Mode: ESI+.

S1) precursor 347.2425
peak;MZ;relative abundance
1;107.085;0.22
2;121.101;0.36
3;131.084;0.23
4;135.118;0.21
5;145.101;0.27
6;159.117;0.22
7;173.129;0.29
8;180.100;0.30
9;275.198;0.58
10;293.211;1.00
Precursor loses 3 H2O to 293.211. Small ions: 159.117 C12H15+, 145.101 C11H13+, 135.118 C10H15+, 121.101 C9H13+, 107.085 C8H11+. Observed at 365 s.

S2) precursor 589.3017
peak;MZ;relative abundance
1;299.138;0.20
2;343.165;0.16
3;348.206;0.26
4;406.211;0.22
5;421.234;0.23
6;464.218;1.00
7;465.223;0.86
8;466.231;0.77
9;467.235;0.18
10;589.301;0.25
C33H41N4O6+; most likely C33H40N4O6 as [M+H]+. No structure assigned. Observed at 365 s.
Peaks:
- 299.138 C17H19N2O3+
- 343.165 C19H23N2O4+
- 348.206 C22H26N3O+
- 406.211 C24H28N3O3+
- 464.218 C26H30N3O5+
- 465.223 C28H33O6+
- 466.231 C26H32N3O5+
- 589.301 C33H41N4O6+ (precursor)
Possible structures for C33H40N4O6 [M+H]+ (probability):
- CC=C1C(=CC2=NC(=Cc3[nH]c(CC4NC(=O)C(CC)=C4C)c(C)c3CCC(=O)O)C(CCC(=O)O)=C2C)NC(=O)C1C (in silico): 0.13
- not listed: 0.87

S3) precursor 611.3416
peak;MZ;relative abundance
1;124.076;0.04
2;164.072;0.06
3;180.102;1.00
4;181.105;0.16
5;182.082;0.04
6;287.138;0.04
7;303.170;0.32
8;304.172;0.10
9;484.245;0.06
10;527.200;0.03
C33H47N4O7+; most likely C33H46N4O7 as [M+H]+. No structure assigned. Observed at 369 s.
Peaks:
- 180.102 C10H14NO2+
- 303.170 C17H23N2O3+

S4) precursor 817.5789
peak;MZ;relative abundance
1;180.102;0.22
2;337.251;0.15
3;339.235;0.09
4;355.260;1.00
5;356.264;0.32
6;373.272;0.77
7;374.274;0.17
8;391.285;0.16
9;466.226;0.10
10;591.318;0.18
Ion formula probably C48H81O10+. Observed at 374 s.

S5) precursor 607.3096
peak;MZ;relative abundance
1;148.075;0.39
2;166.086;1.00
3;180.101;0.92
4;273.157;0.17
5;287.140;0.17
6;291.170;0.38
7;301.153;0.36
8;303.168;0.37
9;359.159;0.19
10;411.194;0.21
C33H43N4O7+; most likely C33H42N4O7 as [M+H]+. No structure assigned. Likely class: Tetrapyrroles and derivatives. A better scan would help confirm this. Observed at 377 s.
Peaks:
- 148.075 C9H10NO+
- 166.086 C9H12NO2+
- 180.101 C10H14NO2+
- 287.140 C16H19N2O3+
- 291.170 C16H23N2O3+
- 301.153 C17H21N2O3+
- 359.159 C19H23N2O5+
- 411.194 C28H27O3+

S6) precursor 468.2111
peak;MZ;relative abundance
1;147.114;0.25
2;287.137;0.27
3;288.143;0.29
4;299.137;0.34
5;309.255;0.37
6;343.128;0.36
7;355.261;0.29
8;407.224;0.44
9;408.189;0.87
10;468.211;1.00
Ion formula probably C25H30N3O6+. A better scan would help confirm this. Observed at 380 s.
Peaks:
- 287.137 C16H19N2O3+
- 288.143 C13H22NO6+
- 299.137 C17H19N2O3+
- 343.128 C18H19N2O5+
- 408.189 C23H26N3O4+
- 468.211 C25H30N3O6+ (precursor)

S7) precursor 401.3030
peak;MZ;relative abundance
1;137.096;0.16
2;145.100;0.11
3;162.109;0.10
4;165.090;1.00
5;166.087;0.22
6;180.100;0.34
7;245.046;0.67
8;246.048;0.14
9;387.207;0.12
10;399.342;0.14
Ion formula probably C26H41O3+. A better scan would help confirm this. Much of the strong signal is not assigned to this ion. Observed at 382 s.

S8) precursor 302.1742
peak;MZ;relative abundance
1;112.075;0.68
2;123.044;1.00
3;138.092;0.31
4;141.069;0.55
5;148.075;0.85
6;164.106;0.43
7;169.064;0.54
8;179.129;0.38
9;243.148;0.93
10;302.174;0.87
C18H24NO3+; most likely C18H23NO3 as [M+H]+. No structure assigned. Observed at 385 s.
Peaks:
- 112.075 C6H10NO+
- 123.044 C7H7O2+
- 138.092 C8H12NO+
- 141.069 C11H9+
- 148.075 C9H10NO+
- 164.106 C10H14NO+
- 169.064 C12H9O+
- 302.174 C18H24NO3+ (precursor)
Possible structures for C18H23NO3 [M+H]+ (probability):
- O=C(C=CC=CCCc1ccc(O)c(O)c1)N1CCCCC1 (in silico): 0.17
- not listed: 0.83

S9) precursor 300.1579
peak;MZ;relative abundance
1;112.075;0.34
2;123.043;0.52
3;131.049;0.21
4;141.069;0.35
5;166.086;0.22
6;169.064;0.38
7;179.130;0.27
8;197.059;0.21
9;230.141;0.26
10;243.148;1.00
Ion formula C18H22NO3+; adduct and structure open. Observed at 386 s.
Peaks:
- 112.075 C6H10NO+
- 123.043 C7H7O2+
- 131.049 C9H7O+
- 141.069 C11H9+
- 166.086 C9H12NO2+
- 169.064 C12H9O+
- 179.130 C11H17NO+•
- 197.059 C13H9O2+

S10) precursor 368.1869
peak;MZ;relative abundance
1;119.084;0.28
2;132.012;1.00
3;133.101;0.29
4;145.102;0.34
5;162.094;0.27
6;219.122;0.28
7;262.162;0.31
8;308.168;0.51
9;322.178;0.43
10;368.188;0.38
C19H30NO4S+; most likely C19H29NO4S as [M+H]+. No structure assigned. A better scan would help confirm this. Observed at 399 s.
Peaks:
- 119.084 C9H11+
- 132.012 C4H6NO2S+
- 133.101 C10H13+
- 162.094 C7H16NOS+
- 262.162 C16H24NS+
- 308.168 C17H26NO2S+
- 368.188 C19H30NO4S+ (precursor)

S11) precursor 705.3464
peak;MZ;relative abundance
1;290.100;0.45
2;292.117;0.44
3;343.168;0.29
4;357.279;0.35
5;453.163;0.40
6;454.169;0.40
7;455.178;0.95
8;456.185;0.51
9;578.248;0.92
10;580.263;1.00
Ion formula probably C38H49N4O9+. Another ion of the same compound would help confirm this. Observed at 403 s.
Peaks:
- 292.117 C15H18NO5+
- 343.168 C24H23O2+
- 357.279 C24H37O2+
- 454.169 C19H26N4O9+•
- 578.248 C31H36N3O8+
- 580.263 C31H38N3O8+

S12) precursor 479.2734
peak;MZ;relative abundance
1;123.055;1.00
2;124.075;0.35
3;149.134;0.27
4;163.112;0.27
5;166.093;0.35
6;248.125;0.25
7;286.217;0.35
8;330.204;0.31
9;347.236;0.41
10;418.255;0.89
Ion formula probably C25H39N2O7+. A better scan would help confirm this. Observed at 403 s.
Peaks:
- 123.055 C6H7N2O+
- 124.075 C7H10NO+
- 163.112 C11H15O+
- 286.217 C19H28NO+
- 418.255 C24H36NO5+

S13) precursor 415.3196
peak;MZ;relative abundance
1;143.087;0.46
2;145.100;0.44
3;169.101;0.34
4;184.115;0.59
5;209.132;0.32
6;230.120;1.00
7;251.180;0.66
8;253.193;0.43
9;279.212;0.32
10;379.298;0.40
Ion formula C27H43O3+; adduct and structure open. Much of the strong signal is not assigned to this ion. Observed at 405 s.

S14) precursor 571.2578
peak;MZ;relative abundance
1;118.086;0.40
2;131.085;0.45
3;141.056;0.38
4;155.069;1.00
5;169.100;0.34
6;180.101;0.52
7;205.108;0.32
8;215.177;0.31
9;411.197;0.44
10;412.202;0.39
Small ions: 169.100 C13H13+, 131.085 C10H11+, 118.086 C5H12NO2+. Observed at 406 s.

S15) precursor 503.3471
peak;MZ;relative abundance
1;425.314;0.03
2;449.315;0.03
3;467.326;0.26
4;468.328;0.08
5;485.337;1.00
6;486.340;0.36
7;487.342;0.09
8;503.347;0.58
Ion formula probably C29H47N2O5+. A better scan would help confirm this. Observed at 408 s.
Peaks:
- 467.326 C29H43N2O3+
- 485.337 C29H45N2O4+
- 503.347 C29H47N2O5+ (precursor)

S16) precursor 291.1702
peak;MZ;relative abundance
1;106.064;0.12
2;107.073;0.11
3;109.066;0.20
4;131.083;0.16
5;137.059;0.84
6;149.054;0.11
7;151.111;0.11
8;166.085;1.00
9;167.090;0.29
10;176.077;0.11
C16H23N2O3+; most likely C16H22N2O3 as [M+H]+. No structure assigned. Observed at 411 s.
Peaks:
- 107.073 C7H9N+•
- 137.059 C8H9O2+
- 151.111 C10H15O+
- 166.085 C9H12NO2+

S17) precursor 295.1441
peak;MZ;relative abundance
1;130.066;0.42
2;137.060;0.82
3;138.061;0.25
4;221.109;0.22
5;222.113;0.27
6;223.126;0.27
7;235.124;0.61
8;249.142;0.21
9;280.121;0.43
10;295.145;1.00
Ion formula probably C18H19N2O2+. Observed at 412 s.

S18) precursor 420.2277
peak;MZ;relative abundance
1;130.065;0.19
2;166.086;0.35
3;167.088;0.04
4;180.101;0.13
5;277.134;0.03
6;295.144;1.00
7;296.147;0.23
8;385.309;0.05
Ion formula probably C25H30N3O3+. Observed at 412 s.
Peaks:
- 130.065 C9H8N+
- 166.086 C9H12NO2+
- 180.101 C10H14NO2+
- 295.144 C18H19N2O2+

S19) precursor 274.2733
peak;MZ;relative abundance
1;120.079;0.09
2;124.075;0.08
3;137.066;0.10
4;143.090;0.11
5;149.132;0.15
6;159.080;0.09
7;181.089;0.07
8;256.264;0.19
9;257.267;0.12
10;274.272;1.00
Ion formula probably C16H36NO2+. Observed at 432 s.

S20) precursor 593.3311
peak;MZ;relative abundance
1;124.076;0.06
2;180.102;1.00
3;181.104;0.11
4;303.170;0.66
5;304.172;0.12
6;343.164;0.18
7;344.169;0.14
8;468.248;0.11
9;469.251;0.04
[M+H]+ of C33H44N4O6; best candidate, uncertain: Urobilinogen, CCC1=C(C)C(Cc2[nH]c(Cc3[nH]c(CC4NC(=O)C(C)=C4CC)c(C)c3CCC(=O)O)c(CCC(=O)O)c2C)NC1=O. Likely class: Tetrapyrroles and derivatives. Observed at 436 s.
Peaks:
- 124.076 C7H10NO+
- 180.102 C10H14NO2+
- 303.170 C17H23N2O3+
- 343.164 C19H23N2O4+
- 344.169 C14H24N4O6+•
- 468.248 C26H34N3O5+
Possible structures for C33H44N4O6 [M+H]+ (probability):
- Urobilinogen, CCC1=C(C)C(Cc2[nH]c(Cc3[nH]c(CC4NC(=O)C(C)=C4CC)c(C)c3CCC(=O)O)c(CCC(=O)O)c2C)NC1=O: 0.65
- CCC1=C(C)C(Cc2[nH]c(Cc3[nH]c(CC4NC(=O)C(CC)=C4C)c(C)c3CCC(=O)O)c(CCC(=O)O)c2C)NC1=O: 0.06
- not listed: 0.29

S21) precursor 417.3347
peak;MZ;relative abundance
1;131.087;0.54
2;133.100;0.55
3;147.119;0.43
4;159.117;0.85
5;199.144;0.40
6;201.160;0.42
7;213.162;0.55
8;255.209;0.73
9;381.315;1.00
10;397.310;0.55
Ion formula C27H45O3+; adduct and structure open. A better scan would help confirm this. Observed at 436 s.

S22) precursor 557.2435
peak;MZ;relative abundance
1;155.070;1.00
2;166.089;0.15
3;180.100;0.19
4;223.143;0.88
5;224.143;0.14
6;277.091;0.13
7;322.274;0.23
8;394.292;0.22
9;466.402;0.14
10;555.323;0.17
C33H34FN2O5+; most likely C33H33FN2O5 as [M+H]+. No structure assigned. A better scan would help confirm this. Observed at 438 s.
Peaks:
- 155.070 C8H11O3+
- 166.089 C9H11FN2+•
- 223.143 C12H19N2O2+
- 277.091 C18H12FNO+•
Possible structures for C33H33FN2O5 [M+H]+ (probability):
- P-Hydroxyatorvastatin lactone, CC(C)c1c(C(=O)Nc2ccc(O)cc2)c(-c2ccccc2)c(-c2ccc(F)cc2)n1CCC1CC(O)CC(=O)O1: 0.13
- O-Hydroxyatorvastatin lactone, CC(C)c1c(C(=O)Nc2ccccc2O)c(-c2ccccc2)c(-c2ccc(F)cc2)n1CCC1CC(O)CC(=O)O1: 0.08
- CC(C)c1c(C(=O)Nc2ccc(O)cc2)c(-c2ccccc2)c(-c2ccc(F)cc2)n1CCC(O)CC=CC(=O)O (in silico): 0.05
- not listed: 0.74

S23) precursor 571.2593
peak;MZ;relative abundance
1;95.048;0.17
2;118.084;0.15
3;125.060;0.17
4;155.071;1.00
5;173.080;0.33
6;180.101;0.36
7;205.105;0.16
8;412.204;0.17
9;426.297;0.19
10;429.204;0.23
Ion formula probably C34H36FN2O5+. Observed at 439 s.

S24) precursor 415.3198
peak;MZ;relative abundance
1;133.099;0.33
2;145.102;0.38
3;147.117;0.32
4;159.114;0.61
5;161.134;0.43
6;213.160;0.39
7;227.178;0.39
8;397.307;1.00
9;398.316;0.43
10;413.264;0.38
Ion formula C27H43O3+; adduct and structure open. Observed at 441 s.

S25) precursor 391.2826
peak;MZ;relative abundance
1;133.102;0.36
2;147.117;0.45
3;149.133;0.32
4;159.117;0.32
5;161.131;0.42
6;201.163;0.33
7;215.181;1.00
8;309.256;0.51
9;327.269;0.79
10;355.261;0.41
Ion formula C24H39O4+; adduct and structure open. Observed at 443 s.
Peaks:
- 133.102 C10H13+
- 147.117 C11H15+
- 149.133 C11H17+
- 159.117 C12H15+
- 161.131 C12H17+
- 201.163 C15H21+
- 309.256 C23H33+
- 327.269 C23H35O+
- 355.261 C24H35O2+

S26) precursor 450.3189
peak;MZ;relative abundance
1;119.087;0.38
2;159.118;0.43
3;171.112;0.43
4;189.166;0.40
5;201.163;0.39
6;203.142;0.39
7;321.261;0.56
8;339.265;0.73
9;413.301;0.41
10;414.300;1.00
Likely Glycoursodeoxycholic acid, CC(CCC(=O)NCC(=O)O)C1CCC2C3C(O)CC4CC(O)CCC4(C)C3CCC12C or a close isomer (C26H43NO5, [M+H]+). Observed at 444 s.

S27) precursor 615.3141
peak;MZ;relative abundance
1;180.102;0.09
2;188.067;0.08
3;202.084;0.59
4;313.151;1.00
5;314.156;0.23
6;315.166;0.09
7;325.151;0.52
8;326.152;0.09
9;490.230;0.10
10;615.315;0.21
Likely Urobilinogen, CCC1=C(C)C(Cc2[nH]c(Cc3[nH]c(CC4NC(=O)C(C)=C4CC)c(C)c3CCC(=O)O)c(CCC(=O)O)c2C)NC1=O (C33H44N4O6, [M+Na]+). Observed at 445 s.
Peaks:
- 180.102 C10H14NO2+
- 202.084 C10H13NNaO2+
- 615.315 C33H44N4NaO6+ (precursor)
Possible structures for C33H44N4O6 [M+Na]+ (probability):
- Urobilinogen, CCC1=C(C)C(Cc2[nH]c(Cc3[nH]c(CC4NC(=O)C(C)=C4CC)c(C)c3CCC(=O)O)c(CCC(=O)O)c2C)NC1=O: 0.71
- CCC1=C(C)C(Cc2[nH]c(Cc3[nH]c(CC4NC(=O)C(CC)=C4C)c(C)c3CCC(=O)O)c(CCC(=O)O)c2C)NC1=O: 0.08
- not listed: 0.21

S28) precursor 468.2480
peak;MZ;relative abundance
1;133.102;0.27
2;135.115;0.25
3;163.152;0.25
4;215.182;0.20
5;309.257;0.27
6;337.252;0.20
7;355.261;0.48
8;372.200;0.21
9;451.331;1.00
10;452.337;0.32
Not annotated. Observed at 446 s.

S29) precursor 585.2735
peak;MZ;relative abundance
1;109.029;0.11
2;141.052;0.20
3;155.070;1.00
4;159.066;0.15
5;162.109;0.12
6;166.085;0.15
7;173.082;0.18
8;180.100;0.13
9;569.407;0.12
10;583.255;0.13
Small ions: 109.029 C6H5O2+. Observed at 447 s.

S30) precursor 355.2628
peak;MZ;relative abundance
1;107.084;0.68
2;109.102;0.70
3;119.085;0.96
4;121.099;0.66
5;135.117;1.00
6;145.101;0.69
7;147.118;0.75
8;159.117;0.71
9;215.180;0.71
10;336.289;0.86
C24H35O2+; most likely C24H38O4 as [M+H-2H2O]+. No structure assigned. Observed at 449 s.

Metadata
Listed for the study as a whole: Homo sapiens, Rattus norvegicus
Mass spectrometer: maXis
Preparation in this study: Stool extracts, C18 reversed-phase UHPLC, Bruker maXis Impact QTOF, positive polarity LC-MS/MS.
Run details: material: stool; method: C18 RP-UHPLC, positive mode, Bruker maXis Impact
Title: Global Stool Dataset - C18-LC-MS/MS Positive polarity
